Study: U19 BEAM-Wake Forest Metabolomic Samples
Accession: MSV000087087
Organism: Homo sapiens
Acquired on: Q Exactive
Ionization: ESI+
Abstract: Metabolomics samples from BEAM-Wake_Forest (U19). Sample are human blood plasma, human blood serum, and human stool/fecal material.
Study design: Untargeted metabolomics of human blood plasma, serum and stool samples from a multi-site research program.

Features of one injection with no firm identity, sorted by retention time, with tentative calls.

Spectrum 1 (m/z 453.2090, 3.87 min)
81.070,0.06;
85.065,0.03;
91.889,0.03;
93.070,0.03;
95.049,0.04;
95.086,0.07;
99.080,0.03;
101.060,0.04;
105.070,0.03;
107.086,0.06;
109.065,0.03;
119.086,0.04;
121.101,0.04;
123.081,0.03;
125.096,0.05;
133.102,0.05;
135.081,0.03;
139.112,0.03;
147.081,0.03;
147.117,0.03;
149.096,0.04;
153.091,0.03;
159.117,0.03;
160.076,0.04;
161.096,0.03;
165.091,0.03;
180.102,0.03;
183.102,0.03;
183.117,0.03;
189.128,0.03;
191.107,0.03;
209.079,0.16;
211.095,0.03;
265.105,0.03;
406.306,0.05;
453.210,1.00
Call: Fragments: 209.079 C9H14NaO4+, 133.102 C10H13+, 125.096 C8H13O+, 107.086 C8H11+, 95.086 C7H11+, 81.070 C6H9+. Ion formula probably C21H34NaO9+. Confidence 0.57.

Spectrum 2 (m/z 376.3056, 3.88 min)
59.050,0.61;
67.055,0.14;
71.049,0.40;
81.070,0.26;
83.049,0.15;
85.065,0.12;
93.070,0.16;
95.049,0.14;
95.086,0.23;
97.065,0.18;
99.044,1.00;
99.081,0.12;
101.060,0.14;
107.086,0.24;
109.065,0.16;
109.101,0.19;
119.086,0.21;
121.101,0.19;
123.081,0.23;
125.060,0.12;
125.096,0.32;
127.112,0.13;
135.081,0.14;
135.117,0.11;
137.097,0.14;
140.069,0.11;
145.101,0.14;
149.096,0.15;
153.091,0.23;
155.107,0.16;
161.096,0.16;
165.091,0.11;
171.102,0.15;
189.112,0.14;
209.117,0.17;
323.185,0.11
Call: Peaks explained: 125.096 C8H13O+, 107.086 C8H11+, 99.044 C5H7O2+, 81.070 C6H9+, 71.049 C4H7O+, 59.050 C3H7O+. Likely formula C20H38O5 ([M+NH4]+, ion C20H42NO5+). Confidence 0.81.

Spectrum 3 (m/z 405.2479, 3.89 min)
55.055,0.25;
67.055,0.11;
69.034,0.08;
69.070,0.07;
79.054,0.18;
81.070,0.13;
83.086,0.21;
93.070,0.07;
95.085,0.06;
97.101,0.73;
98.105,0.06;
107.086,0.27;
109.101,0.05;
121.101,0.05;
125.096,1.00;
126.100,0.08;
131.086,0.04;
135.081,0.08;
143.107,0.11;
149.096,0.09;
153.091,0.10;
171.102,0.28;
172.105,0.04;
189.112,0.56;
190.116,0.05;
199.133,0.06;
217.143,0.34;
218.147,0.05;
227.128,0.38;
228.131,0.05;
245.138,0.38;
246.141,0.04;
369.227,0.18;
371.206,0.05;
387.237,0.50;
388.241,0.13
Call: Ion formula probably C20H37O8+.

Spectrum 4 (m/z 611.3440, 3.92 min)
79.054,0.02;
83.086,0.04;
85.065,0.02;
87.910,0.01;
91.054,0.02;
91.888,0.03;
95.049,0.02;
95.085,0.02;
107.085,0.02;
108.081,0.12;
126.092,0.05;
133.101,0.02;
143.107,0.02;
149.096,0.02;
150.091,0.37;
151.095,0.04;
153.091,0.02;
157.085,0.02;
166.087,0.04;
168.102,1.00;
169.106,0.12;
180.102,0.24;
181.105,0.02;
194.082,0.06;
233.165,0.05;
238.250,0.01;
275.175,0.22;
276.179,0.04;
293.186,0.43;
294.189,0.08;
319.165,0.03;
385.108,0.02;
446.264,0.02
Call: Main product ions: 293.186 C16H25N2O3+, 168.102 C9H14NO2+. Ion formula probably C33H47N4O7+. Confidence 0.85.

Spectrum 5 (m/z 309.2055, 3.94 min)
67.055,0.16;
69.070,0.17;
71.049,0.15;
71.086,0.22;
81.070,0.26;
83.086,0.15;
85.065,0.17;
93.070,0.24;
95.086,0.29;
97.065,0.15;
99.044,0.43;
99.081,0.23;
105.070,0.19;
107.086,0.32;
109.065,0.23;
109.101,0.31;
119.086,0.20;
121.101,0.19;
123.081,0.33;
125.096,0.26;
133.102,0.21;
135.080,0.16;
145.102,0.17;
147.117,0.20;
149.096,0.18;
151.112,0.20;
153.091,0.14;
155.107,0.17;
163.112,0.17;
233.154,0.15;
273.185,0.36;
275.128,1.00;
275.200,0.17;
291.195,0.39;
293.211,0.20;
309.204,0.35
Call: Composition C18H29O4+; not identified further. A better scan would help confirm this. Confidence 0.97.

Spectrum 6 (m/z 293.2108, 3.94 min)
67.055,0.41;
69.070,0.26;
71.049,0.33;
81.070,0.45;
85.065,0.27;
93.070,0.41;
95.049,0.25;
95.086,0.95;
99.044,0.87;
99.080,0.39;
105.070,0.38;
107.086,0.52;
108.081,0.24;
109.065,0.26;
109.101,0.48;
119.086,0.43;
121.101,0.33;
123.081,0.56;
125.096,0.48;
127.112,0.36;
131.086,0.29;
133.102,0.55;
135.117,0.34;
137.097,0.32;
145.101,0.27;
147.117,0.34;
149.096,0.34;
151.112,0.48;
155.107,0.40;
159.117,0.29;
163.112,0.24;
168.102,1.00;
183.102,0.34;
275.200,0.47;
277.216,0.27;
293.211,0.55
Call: Fragments: 99.044 C5H7O2+, 95.086 C7H11+. Composition C18H29O3+; not identified further. Confidence 1.00.

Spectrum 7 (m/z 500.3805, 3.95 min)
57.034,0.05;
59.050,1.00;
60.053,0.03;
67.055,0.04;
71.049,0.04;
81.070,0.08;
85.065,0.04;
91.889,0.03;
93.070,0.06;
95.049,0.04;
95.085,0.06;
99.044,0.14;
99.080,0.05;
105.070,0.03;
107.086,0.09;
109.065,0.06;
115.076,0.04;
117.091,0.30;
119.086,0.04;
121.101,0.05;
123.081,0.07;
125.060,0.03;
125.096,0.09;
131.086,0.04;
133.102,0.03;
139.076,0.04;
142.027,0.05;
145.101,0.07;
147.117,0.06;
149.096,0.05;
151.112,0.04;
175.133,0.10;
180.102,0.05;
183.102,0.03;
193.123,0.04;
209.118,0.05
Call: Peaks explained: 175.133 C9H19O3+, 125.096 C8H13O+, 117.091 C6H13O2+, 107.086 C8H11+, 99.044 C5H7O2+, 59.050 C3H7O+. Tentatively PPG (8), CC(O)COC(C)COC(C)COC(C)COC(C)COC(C)COC(C)COC(C)CO (C24H50O9, [M+NH4]+). Confidence 0.57.
Candidates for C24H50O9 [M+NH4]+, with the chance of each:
  PPG (8), CC(O)COC(C)COC(C)COC(C)COC(C)COC(C)COC(C)COC(C)CO, p=57%
  CC(O)COC(C)COC(C)COC(C)COCC(C)OCC(C)OCC(C)OCC(C)O, p=8%
  not listed, p=35%

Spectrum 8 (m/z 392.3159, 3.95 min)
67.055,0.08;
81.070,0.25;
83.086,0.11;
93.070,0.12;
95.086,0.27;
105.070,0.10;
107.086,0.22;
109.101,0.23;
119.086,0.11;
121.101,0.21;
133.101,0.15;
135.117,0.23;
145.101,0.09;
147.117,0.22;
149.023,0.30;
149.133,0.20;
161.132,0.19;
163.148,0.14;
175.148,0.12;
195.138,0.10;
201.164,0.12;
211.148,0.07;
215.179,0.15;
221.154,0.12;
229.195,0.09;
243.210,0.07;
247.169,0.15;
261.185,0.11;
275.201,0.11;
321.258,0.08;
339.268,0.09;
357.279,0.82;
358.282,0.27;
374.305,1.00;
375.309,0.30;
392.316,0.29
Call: Assigned ions: 374.305 C24H40NO2+, 357.279 C24H37O2+, 149.023 C8H5O3+, 95.086 C7H11+. [M+H]+ of C24H41NO3; a weak lead is CC(CCC(=O)O)C1CCC2C3C(O)CC4CC(N)CCC4(C)C3CCC12C or something close to it. Confidence 0.51.
Candidates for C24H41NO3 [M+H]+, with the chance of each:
  CC(CCC(=O)O)C1CCC2C3C(O)CC4CC(N)CCC4(C)C3CCC12C, p=12%
  CC(CCC(=O)O)C1CCC2C3CCC4CC(N)CCC4(C)C3CC(O)C12C, p=8%
  not listed, p=80%
